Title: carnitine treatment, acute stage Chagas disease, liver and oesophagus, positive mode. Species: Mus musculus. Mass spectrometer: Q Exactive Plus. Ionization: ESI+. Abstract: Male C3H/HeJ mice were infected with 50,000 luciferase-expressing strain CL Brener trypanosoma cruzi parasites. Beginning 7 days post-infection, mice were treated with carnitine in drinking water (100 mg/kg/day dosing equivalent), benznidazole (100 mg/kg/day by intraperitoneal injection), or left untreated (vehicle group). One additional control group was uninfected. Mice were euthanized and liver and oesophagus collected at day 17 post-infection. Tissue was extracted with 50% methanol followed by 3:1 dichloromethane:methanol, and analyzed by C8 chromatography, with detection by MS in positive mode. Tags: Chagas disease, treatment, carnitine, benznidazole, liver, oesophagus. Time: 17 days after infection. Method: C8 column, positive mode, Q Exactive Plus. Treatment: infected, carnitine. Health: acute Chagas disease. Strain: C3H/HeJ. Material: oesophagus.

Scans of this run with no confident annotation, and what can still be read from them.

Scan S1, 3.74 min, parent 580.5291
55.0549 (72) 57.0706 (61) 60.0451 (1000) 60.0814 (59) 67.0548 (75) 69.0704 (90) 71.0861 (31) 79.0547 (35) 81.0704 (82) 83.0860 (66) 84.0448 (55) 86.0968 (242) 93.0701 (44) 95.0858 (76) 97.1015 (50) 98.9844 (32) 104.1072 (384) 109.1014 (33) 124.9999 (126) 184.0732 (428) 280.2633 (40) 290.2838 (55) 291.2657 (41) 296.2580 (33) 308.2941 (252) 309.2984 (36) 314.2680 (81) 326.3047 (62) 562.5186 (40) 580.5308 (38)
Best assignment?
Low-mass fragments fit 104.1072 C5H14NO+, 86.0968 C5H12N+, 60.0451 C2H6NO+. Commonly read as 104.1072 (choline), though other structures fit. No confident formula. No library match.

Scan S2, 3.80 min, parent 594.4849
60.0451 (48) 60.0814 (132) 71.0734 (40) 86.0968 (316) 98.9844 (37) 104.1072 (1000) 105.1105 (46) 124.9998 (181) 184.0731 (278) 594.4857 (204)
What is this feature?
Probably LPC O-24:0, C32H68NO6P, as [M+H]+. (p = 0.78)

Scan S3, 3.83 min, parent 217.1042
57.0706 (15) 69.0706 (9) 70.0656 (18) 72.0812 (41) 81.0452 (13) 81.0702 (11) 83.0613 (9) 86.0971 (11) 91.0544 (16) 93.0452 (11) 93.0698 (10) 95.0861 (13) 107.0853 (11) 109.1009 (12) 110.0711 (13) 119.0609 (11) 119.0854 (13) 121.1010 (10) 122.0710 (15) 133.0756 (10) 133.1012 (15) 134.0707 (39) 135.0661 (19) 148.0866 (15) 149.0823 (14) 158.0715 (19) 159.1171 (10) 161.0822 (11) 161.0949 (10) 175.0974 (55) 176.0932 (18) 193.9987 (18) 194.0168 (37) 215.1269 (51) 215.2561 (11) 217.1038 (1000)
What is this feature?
Low-mass fragments fit 134.0707 C7H8N3+, 122.0710 C6H8N3+, 91.0544 C7H7+. Commonly read as 91.0544 (benzyl or tropylium), though other structures fit. No confident formula. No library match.

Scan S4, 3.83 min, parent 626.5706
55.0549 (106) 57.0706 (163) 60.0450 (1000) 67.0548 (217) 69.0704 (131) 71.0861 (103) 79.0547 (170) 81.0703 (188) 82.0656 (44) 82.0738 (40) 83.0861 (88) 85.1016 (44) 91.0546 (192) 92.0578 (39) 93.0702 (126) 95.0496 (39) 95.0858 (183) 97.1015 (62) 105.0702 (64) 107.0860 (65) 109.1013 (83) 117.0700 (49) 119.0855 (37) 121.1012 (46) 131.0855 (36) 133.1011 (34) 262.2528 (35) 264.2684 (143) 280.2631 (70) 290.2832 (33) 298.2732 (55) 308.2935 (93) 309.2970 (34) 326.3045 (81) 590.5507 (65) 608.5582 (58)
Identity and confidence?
Ion formula probably C38H76NO5+. Class: Glycerolipids. (p = 0.80)

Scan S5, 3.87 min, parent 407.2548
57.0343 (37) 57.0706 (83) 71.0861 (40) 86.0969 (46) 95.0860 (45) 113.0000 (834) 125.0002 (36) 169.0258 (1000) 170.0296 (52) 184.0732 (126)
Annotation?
Ion C20H40O6P+, likely [M+H]+ of C20H39O6P; structure open. Class: Glycerophospholipids. (p = 0.81).
Candidates, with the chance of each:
CCCCCCCCCCCCCCCC(=O)OCC1COP(=O)(OC)O1 as [M+H]+ (in silico), p=0.16
CCCCCCCCCCCCCCCC(=O)OCC(O)COP(=O)(O)OC as [M+H-H2O]+, p=0.09
something else, p=0.75

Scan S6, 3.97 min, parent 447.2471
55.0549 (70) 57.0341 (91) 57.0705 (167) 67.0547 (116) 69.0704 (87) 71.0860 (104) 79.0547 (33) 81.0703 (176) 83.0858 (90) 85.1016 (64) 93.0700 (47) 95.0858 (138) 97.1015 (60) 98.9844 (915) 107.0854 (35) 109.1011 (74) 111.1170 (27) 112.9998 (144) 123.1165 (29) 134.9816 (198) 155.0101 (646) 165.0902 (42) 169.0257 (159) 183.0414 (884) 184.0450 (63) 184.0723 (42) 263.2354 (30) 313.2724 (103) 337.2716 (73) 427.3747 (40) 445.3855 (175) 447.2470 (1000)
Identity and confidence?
Tentatively CCCCCCCCCCCCCCCC(=O)OCC(O)COP(=O)(O)OC or a related isomer (C20H41O7P, [M+Na]+). Class: Glycerophospholipids. (p = 0.52).
Candidates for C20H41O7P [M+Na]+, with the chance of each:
CCCCCCCCCCCCCCCC(=O)OCC(O)COP(=O)(O)OC, p=0.36
something else, p=0.64

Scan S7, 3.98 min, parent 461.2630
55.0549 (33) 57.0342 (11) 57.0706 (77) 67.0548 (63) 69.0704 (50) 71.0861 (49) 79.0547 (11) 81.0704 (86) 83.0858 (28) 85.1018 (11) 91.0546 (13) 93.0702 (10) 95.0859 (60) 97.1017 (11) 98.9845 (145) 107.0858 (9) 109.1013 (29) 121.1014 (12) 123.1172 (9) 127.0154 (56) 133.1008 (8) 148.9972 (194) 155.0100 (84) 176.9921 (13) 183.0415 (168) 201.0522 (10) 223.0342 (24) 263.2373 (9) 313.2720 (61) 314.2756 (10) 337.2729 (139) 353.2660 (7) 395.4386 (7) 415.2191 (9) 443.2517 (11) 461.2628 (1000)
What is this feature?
Tentatively CCCCCCCCCCCCCCCC(=O)OCC(O)COP(=O)(O)OCC or a related isomer (C21H43O7P, [M+Na]+). (p = 0.56).
Candidates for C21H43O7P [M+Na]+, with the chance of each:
CCCCCCCCCCCCCCCC(=O)OCC(O)COP(=O)(O)OCC, p=0.56
CCCCCCCCCCCCCCCC(=O)OCC(O)COP(=O)(OC)OC, p=0.15
something else, p=0.29

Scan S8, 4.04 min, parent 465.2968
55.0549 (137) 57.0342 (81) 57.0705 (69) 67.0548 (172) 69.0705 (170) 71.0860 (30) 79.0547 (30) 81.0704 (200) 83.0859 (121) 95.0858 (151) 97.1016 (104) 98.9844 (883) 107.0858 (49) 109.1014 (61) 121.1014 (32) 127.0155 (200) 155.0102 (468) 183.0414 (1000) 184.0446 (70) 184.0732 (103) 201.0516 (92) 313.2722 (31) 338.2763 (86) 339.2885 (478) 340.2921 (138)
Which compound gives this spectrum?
Ion C23H46O7P+, likely [M+H]+ of C23H45O7P; structure open. Class: Glycerophospholipids. (p = 0.76).
Candidates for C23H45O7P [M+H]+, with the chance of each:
CCCCCCCCC=CCCCCCCCC(=O)OCC(O)COP(=O)(O)OCC, p=0.47
CCCCCCCCC=CCCCCCCCC(=O)OCC(O)COP(=O)(OC)OC, p=0.04
something else, p=0.49

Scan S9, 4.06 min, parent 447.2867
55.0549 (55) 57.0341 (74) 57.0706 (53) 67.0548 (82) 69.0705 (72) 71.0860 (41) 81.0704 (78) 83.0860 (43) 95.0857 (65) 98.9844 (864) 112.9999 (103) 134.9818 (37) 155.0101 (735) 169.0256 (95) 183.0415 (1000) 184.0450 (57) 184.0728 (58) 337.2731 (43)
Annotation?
Ion formula probably C23H44O6P+. This ion alone may not settle the call. (p = 0.75)

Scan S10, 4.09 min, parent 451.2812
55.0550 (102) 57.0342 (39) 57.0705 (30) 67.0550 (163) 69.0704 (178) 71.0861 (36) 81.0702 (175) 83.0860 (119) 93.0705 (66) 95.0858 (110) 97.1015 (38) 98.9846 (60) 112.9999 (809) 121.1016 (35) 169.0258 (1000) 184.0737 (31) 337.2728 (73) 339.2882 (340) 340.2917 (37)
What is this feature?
Tentatively CCCCCCCCC=CCCCCCCCC(=O)OCC(O)COP(=O)(O)OC or a related isomer (C22H43O7P, [M+H]+). Class: Glycerophospholipids. (p = 0.52).
Candidates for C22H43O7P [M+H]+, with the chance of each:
CCCCCCCCC=CCCCCCCCC(=O)OCC(O)COP(=O)(O)OC, p=0.49
CCCCCCCCC=CCCCCCCCC(=O)OC(CO)COP(=O)(O)OC, p=0.07
something else, p=0.44

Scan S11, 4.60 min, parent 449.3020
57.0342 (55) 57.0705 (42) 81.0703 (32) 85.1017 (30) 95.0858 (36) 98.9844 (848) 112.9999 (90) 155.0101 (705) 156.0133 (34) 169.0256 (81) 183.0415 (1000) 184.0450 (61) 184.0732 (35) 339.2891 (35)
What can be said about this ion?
A weak lead: LPA 20:0, C23H47O7P, [M+H-H2O]+. This ion alone may not settle the call. (p = 0.52)

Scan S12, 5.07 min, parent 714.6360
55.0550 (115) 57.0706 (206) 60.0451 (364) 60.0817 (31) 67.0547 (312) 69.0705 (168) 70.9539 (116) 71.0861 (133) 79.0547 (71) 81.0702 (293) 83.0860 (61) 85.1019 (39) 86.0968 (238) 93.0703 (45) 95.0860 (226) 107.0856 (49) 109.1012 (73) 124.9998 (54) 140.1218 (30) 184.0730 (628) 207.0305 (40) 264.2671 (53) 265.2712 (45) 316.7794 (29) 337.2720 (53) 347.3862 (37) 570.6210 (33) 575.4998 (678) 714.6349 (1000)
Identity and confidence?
Low-mass fragments fit 81.0702 C6H9+, 67.0547 C5H7+, 60.0451 C2H6NO+. No confident formula. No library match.

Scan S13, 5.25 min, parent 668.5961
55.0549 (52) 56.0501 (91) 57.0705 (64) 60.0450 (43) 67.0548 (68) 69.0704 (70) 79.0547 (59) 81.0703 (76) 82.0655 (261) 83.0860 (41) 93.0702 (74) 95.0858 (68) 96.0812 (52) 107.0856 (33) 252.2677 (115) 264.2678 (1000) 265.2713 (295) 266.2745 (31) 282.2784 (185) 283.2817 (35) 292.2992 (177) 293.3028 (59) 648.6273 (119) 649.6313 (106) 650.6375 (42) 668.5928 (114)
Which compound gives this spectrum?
Probably Cer 42:3;O2, C42H79NO3, as [M+Na]+. This ion alone may not settle the call. (p = 0.85)

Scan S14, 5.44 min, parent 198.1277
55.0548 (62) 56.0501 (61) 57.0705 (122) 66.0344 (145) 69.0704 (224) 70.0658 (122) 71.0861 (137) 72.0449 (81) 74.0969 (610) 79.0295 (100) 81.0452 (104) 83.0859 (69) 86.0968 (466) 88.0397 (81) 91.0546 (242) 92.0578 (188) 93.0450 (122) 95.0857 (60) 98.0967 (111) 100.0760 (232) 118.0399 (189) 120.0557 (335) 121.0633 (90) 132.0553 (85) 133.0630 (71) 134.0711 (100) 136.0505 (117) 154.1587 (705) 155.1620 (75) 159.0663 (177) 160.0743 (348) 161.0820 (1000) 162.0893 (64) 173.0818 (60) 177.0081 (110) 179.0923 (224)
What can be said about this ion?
The ion is C14H16N+. This scan alone may not settle the call. Some main peaks are unassigned, so the spectrum may be mixed.

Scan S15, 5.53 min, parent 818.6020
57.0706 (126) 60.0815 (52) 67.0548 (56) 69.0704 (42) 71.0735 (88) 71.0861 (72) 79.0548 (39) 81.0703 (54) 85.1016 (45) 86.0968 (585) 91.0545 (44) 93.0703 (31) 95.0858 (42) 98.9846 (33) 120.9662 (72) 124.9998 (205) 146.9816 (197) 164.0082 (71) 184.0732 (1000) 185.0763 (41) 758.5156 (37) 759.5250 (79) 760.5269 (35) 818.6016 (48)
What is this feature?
Ion C48H85NO7P+, likely [M+H]+ of C48H84NO7P; structure open. (p = 0.86)

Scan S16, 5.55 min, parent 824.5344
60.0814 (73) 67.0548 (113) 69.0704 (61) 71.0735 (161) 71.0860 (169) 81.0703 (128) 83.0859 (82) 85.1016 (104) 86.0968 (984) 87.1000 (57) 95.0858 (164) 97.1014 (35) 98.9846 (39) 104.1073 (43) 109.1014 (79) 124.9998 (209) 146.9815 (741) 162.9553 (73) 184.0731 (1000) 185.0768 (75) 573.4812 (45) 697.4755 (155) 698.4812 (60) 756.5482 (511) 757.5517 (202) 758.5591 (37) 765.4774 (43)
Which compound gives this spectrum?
Low-mass fragments fit 95.0858 C7H11+, 86.0968 C5H12N+, 71.0860 C5H11+. No confident formula. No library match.
